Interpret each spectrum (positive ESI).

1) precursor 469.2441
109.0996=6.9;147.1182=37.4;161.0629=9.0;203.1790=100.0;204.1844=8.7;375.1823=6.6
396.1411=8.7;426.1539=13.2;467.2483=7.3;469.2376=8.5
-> Tentative composition C24H37O9+. It comes off at 240 s.
Peak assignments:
147.1182 = C11H15+
203.1790 = C15H23+
375.1823 = C21H27O6+ loss of C3H10O3

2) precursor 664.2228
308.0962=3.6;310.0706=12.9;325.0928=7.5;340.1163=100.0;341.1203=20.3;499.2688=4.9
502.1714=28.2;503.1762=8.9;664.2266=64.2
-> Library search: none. No formula scored well. Mass differences fit C6H10O5 to 502.1714, C12H20O10 to 340.1163. It comes off at 241 s.

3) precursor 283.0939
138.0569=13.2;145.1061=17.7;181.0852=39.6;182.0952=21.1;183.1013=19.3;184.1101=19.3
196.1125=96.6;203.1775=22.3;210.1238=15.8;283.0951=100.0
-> The ion is C15H16NaO4+. This ion alone may not settle the call. Much of the strong signal is not assigned to this ion. It comes off at 241 s.

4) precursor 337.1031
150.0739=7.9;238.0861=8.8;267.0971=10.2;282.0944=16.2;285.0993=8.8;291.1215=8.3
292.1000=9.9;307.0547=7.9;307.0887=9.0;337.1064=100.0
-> Tentative composition C18H18NaO5+. This scan alone may not settle the call. It comes off at 241 s.

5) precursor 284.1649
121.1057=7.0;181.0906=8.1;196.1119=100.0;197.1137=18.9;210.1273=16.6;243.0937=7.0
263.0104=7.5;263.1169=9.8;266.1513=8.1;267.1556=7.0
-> Ion C18H22NO2+, likely [M+H]+ of C18H21NO2; structure open. It comes off at 243 s.
Peak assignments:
196.1119 = C14H14N+ loss of C4H8O2
210.1273 = C15H16N+ loss of C3H6O2

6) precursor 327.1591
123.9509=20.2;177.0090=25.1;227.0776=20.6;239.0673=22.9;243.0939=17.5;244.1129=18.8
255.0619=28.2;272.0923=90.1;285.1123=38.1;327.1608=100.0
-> Tentative composition C20H23O4+. Much of the strong signal is not assigned to this ion. It comes off at 244 s.

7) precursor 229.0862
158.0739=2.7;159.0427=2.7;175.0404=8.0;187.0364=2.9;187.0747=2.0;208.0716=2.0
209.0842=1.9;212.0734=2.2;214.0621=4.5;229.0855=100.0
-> The ion is C14H13O3+. It comes off at 245 s.

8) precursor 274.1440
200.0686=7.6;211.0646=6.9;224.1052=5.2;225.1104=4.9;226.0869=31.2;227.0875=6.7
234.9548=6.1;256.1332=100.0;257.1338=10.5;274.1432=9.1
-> The ion is C16H20NO3+. This scan alone may not settle the call. It comes off at 246 s.
Peak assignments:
224.1052 = C15H14NO+ loss of CH6O2
226.0869 = C14H12NO2+ loss of C2H8O
256.1332 = C16H18NO2+ loss of H2O
274.1432 = C16H20NO3+ precursor

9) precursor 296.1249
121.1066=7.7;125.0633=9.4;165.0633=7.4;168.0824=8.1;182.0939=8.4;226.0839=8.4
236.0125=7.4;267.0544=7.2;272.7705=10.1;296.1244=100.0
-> The ion is C16H19NNaO3+. This ion alone may not settle the call. It comes off at 246 s.

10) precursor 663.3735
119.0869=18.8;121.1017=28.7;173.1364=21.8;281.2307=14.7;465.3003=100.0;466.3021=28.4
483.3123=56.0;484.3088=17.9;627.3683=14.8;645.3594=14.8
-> Tentative composition C36H55O11+. It comes off at 248 s.
Peak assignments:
119.0869 = C9H11+
121.1017 = C9H13+
465.3003 = C30H41O4+ loss of C6H14O7
483.3123 = C30H43O5+ loss of C6H12O6
645.3594 = C36H53O10+ loss of H2O

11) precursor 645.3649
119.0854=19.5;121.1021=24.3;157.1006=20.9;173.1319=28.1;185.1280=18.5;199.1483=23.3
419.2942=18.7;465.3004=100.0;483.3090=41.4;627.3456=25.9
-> Tentative composition C36H53O10+. This ion alone may not settle the call. It comes off at 248 s.
Peak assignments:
119.0854 = C9H11+
121.1021 = C9H13+
157.1006 = C12H13+
173.1319 = C13H17+
199.1483 = C15H19+
419.2942 = C29H39O2+
465.3004 = C30H41O4+ loss of C6H12O6
483.3090 = C30H43O5+ loss of C6H10O5

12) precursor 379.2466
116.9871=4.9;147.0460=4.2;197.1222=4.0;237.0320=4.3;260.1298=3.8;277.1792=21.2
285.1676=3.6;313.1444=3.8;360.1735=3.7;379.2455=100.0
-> Tentative composition C20H36NaO5+. This scan alone may not settle the call. It comes off at 250 s.

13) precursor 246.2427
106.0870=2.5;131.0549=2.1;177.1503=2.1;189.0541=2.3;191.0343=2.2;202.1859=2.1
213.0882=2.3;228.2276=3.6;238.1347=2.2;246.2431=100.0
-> Tentative composition C14H32NO2+. It comes off at 252 s.

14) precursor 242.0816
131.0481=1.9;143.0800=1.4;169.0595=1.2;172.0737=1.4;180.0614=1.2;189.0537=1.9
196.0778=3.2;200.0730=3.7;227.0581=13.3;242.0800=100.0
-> Tentative composition C14H12NO3+. It comes off at 252 s.
Peak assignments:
131.0481 = C9H7O+ loss of C5H5NO2
189.0537 = C11H9O3+ loss of C3H3N
242.0800 = C14H12NO3+ precursor

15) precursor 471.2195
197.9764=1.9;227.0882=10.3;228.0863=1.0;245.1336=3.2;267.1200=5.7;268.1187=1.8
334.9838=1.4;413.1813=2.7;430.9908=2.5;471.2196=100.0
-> Ion C21H36NaO10+, likely [M+Na]+ of C21H36O10; structure open. This scan alone may not settle the call. It comes off at 254 s.
Peak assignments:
227.0882 = C9H16NaO5+
245.1336 = C19H17+
267.1200 = C12H20NaO5+
471.2196 = C21H36NaO10+ precursor

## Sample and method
Source: Citrus sinensis
MS platform: maXis 4G
Study design: Citrus trees in groves affected by huanglongbing (HLB, citrus greening) were sampled for leaves, roots and budwood, and extracted with ethanol for untargeted metabolomics. The design compares tissues and disease ratings across rootstocks, scions and groves.
Preparation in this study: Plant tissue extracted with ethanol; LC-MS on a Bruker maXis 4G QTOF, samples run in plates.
Material: Leaf
Genotype: rootstock: Swingle
Strain: Valencia
Hlb disease rating: 3
Data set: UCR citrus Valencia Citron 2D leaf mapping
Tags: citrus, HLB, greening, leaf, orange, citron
